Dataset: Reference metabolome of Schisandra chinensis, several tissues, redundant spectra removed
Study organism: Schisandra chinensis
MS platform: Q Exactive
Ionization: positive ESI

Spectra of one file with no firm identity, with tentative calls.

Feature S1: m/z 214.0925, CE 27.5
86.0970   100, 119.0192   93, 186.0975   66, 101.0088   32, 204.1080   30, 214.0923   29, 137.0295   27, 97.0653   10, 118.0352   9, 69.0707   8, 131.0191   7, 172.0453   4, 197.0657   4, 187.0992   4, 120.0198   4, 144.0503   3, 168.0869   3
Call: Losses from the precursor: CO to 186.0975. Formula: undetermined. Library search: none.

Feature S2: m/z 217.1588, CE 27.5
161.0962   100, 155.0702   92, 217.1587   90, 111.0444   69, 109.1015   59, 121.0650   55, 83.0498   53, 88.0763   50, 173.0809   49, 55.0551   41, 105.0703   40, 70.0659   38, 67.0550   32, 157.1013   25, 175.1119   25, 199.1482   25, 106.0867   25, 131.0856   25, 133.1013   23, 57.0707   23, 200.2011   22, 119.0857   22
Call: Losses from the precursor: H2O to 199.1482, C3H6 to 175.1119, C4H8 to 161.0962. Fragments with one fitting formula: 157.1013 C12H13+, 133.1013 C10H13+, 131.0856 C10H11+, 121.0650 C8H9O+, 119.0857 C9H11+, 109.1015 C8H13+, 105.0703 C8H9+. Formula: undetermined. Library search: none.

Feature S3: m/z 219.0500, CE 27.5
71.0136   100 = C3H3O2+ (C5H8O5 lost), 131.0340   67 = C5H7O4+ (C3H4O3 lost), 159.0289   62 = C6H7O5+ (C2H4O2 lost), 103.0394   27 = C4H7O3+ (C4H4O4 lost), 119.0192   27, 75.0448   20 = C3H7O2+ (C5H4O5 lost), 203.1429   18, 201.0245   13, 157.0496   13 = C7H9O4+ (CH2O3 lost), 127.0027   11 = C5H3O4+ (C3H8O3 lost), 111.0079   10 = C5H3O3+ (C3H8O4 lost), 101.0087   9, 117.0184   9 = C4H5O4+ (C4H6O3 lost), 101.0237   9 = C4H5O3+ (C4H6O4 lost), 145.0134   9 = C5H5O5+ (C3H6O2 lost), 121.0169   8, 61.0293   8 = C2H5O2+ (C6H6O5 lost), 68.9980   7 = C3HO2+ (C5H10O5 lost), 177.0098   7, 113.0236   7 = C5H5O3+ (C3H6O4 lost), 137.0297   6, 195.0535   6
Call: Ion C8H11O7+, likely [M+H]+ of C8H10O7; structure open. Estimated probability 0.87.

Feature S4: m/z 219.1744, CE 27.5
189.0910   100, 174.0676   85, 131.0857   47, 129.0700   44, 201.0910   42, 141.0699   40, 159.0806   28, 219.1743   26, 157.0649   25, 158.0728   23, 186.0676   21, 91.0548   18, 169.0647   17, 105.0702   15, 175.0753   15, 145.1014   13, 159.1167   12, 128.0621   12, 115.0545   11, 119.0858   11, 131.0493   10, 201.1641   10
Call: Ion formula C15H23O+; adduct and structure open. Some main peaks are unassigned, so the spectrum may be mixed.

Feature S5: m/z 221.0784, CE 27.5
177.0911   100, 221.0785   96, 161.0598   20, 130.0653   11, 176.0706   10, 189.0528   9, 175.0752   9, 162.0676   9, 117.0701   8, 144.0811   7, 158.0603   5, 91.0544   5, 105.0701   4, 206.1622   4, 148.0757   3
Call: Ion formula probably C10H14NaO4+. The call may need more than this one scan.

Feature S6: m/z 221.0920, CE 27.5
175.0868   100 = C10H11N2O+ (CH2O2 lost), 158.0601   75 = C10H8NO+ (CH5NO2 lost), 130.0653   57 = C9H8N+ (C2H5NO3 lost), 132.0445   40 = C8H6NO+ (C3H7NO2 lost), 157.0762   24 = C10H9N2+ (CH2O2 + H2O lost), 221.0926   20 = C11H13N2O3+ (precursor), 204.0653   6 = C11H10NO3+ (NH3 lost), 161.0597   4 = C10H9O2+ (CH4N2O lost), 94.0656   4 = C6H8N+ (C5H5NO3 lost), 129.0701   3, 177.0909   3, 203.0703   3, 206.1620   3
Call: [M+H]+ of C11H12N2O3; best candidate, uncertain: Oxindolylalanine, NC(CC1C(=O)Nc2ccccc21)C(=O)O. Class: Indoles and derivatives. Estimated probability 0.64.
Ranked candidates for C11H12N2O3 [M+H]+: 0.64 Oxindolylalanine, NC(CC1C(=O)Nc2ccccc21)C(=O)O; 0.04 O=C(O)C1CC2c3ccccc3NOC2N1; 0.04 2-(3-amino-2-oxo-3,4-dihydro-1H-quinolin-4-yl)acetic acid, NC1C(=O)Nc2ccccc2C1CC(=O)O; 0.03 O=C(O)C1CC2(O)c3ccccc3NC2N1; 0.25 none of these

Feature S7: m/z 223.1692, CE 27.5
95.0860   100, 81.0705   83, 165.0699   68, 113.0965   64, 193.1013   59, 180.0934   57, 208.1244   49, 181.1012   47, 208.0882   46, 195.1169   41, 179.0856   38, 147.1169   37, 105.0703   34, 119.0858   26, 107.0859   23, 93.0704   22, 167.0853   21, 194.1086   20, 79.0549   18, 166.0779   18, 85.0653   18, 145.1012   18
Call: Ion formula C14H23O2+; adduct and structure open.

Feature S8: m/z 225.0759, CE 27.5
175.0390   100 = C10H7O3+ (CH6O2 lost), 207.0635   100, 91.0548   83 = C7H7+ (C4H6O5 lost), 119.0494   77 = C8H7O+ (C3H6O4 lost), 147.0441   63 = C9H7O2+ (C2H6O3 lost), 208.0600   34, 192.0416   34 = C10H8O4+•, 162.0550   28, 225.0731   19, 190.0502   15, 149.0229   12 = C8H5O3+ (C3H8O2 lost), 123.0442   11 = C7H7O2+ (C4H6O3 lost), 95.0496   10 = C6H7O+ (C5H6O4 lost), 180.0652   10, 193.0494   10 = C10H9O4+ (CH4O lost), 197.0600   10, 164.0706   10, 134.0602   9, 103.0548   8 = C8H7+ (C3H6O5 lost), 118.0418   8, 99.0448   8 = C5H7O2+ (C6H6O3 lost), 179.0688   7
Call: [M+H]+ of C11H12O5; best candidate, uncertain: Sinapic acid, COc1cc(C=CC(=O)O)cc(OC)c1O. Class: Cinnamic acids and derivatives. Estimated probability 0.53.
Ranked candidates for C11H12O5 [M+H]+: 0.53 Sinapic acid, COc1cc(C=CC(=O)O)cc(OC)c1O; 0.47 none of these
